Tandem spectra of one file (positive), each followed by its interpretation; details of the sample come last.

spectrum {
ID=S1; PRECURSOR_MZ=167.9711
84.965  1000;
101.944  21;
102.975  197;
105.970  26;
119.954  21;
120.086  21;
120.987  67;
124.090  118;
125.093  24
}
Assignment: Reads as inorganic or metal-containing ion. RT 739 s.

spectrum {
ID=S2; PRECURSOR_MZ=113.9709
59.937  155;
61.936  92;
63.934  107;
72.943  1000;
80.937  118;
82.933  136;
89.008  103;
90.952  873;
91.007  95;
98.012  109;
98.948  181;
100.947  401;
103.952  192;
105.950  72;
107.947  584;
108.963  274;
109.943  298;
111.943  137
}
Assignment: Reads as inorganic or metal-containing ion. RT 740 s.

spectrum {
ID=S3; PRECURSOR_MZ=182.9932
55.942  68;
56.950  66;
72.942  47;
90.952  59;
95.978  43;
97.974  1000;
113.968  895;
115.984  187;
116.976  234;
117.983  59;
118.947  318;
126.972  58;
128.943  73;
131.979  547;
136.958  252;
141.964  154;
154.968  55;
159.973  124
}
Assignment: Reads as inorganic or metal-containing ion. RT 742 s.

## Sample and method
Mass spectrometer: impact
Run type: pooled QC
Method: LC-MS C18 positive ESI, maXis Impact
Keywords: Chagas, fecal, Trypanosoma cruzi
MassIVE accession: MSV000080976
